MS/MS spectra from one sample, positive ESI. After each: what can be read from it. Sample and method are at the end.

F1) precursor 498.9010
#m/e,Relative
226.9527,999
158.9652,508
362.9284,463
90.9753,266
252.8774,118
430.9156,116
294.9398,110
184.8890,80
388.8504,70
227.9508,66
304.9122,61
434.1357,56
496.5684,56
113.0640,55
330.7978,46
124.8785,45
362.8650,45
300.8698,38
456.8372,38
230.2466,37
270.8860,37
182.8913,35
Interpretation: Likely inorganic or metal-containing ion. Elutes at 874 s.

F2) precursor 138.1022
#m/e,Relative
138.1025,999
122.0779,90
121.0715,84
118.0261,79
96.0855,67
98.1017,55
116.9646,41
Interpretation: Ion formula probably C7H12N3+. A better scan would help confirm this. Elutes at 869 s.

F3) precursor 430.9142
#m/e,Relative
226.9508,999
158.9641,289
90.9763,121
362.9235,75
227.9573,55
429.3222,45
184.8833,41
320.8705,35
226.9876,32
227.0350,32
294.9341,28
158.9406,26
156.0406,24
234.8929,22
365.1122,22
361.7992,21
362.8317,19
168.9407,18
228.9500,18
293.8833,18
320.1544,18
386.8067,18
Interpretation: Likely inorganic or metal-containing ion. Elutes at 873 s.

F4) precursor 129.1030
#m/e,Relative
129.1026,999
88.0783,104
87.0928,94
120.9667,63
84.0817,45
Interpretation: Ion formula probably C6H13N2O+. A better scan would help confirm this. Elutes at 875 s.

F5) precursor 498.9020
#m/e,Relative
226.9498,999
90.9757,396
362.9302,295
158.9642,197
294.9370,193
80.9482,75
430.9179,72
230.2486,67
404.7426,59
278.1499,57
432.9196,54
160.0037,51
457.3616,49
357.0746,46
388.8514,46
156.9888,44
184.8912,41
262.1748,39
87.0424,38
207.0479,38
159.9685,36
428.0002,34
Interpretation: Likely inorganic or metal-containing ion. Elutes at 871 s.

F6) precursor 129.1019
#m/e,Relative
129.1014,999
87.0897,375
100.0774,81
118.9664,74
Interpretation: Ion formula probably C6H13N2O+. A better scan would help confirm this. Elutes at 869 s.

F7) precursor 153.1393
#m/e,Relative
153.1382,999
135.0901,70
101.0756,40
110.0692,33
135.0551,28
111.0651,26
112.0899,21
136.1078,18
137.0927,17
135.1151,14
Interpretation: Ion formula probably C9H17N2+. A better scan would help confirm this. Elutes at 876 s.

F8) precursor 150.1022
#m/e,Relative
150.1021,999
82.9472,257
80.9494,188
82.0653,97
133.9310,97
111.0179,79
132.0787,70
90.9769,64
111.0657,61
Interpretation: Ion formula probably C8H12N3+. A better scan would help confirm this. Elutes at 868 s.

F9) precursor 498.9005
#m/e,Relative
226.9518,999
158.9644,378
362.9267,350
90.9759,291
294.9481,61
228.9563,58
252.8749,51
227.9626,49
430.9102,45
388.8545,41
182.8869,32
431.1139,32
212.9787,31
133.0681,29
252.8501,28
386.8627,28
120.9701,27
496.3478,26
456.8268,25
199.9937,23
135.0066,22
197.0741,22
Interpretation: Likely inorganic or metal-containing ion. Elutes at 874 s.

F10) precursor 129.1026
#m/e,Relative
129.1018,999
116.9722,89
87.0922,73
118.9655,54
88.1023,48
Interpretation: Composition C6H13N2O+; not identified further. A better scan would help confirm this. Elutes at 874 s.

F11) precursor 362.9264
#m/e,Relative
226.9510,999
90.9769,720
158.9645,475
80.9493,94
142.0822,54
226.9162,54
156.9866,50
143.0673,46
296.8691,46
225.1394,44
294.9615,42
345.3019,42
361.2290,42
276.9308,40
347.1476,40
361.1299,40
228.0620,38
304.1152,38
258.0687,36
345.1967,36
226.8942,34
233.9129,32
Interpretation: Likely inorganic or metal-containing ion. Elutes at 869 s.

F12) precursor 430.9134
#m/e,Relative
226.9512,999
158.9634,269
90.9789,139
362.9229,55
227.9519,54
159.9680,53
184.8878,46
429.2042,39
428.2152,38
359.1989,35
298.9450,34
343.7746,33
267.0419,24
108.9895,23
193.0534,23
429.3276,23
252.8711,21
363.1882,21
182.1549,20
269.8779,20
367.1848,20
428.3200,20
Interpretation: Likely inorganic or metal-containing ion. Elutes at 870 s.

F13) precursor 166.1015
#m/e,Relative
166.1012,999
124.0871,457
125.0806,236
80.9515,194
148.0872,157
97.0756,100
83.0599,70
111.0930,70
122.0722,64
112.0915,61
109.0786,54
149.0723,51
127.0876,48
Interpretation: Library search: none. No confident formula. Elutes at 869 s.

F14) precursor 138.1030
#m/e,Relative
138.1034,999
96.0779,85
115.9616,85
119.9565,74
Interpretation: Ion formula probably C7H12N3+. A better scan would help confirm this. Elutes at 868 s.

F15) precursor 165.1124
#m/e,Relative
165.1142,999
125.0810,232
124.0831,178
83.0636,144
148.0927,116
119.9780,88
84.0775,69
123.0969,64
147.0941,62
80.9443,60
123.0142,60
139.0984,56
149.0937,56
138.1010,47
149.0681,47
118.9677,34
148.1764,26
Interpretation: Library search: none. No confident formula. Losses from the precursor: HCN to 138.1010. By mass alone: 139.0984 C6H11N4+. Elutes at 870 s.

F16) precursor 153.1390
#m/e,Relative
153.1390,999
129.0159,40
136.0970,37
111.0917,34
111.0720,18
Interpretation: Ion formula probably C9H17N2+. Elutes at 876 s.

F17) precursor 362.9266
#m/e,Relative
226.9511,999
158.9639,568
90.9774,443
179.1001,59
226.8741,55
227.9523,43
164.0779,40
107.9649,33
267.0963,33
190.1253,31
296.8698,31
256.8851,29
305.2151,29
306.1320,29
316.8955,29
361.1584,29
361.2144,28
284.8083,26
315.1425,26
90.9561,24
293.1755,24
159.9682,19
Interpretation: Likely inorganic or metal-containing ion. Elutes at 868 s.

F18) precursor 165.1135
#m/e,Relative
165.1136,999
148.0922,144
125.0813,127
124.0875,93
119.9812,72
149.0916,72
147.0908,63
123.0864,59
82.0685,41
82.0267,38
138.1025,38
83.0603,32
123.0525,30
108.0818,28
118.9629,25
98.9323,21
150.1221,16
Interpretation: Composition C8H13N4+; not identified further. A better scan would help confirm this. Elutes at 874 s.

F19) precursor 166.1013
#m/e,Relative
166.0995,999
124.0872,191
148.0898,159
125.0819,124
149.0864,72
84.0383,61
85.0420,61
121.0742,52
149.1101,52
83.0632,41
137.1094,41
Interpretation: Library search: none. No confident formula. Losses from the precursor: H2O to 148.0898. Elutes at 871 s.

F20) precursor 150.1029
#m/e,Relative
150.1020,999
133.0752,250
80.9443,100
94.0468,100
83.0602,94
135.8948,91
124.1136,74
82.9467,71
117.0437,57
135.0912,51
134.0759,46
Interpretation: Ion formula probably C8H12N3+. A better scan would help confirm this. Elutes at 869 s.

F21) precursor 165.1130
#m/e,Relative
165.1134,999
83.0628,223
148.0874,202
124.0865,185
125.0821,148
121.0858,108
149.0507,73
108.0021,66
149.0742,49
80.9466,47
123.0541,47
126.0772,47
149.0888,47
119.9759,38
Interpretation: Ion formula probably C8H13N4+. A better scan would help confirm this. Elutes at 873 s.

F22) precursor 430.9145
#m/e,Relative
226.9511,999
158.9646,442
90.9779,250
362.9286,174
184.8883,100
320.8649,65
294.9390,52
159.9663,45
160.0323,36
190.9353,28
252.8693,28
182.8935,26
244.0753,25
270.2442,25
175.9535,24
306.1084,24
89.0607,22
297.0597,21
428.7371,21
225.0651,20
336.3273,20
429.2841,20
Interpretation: Likely inorganic or metal-containing ion. Elutes at 872 s.

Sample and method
Organism: Citrus sinensis
MS platform: maXis 4G
Preparation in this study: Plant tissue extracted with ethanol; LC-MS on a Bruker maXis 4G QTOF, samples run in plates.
Strain: Valencia
Hlb disease rating: 2.5
Genotype: rootstock: Swingle
Material: Budwood
Health: Unclassified
Project: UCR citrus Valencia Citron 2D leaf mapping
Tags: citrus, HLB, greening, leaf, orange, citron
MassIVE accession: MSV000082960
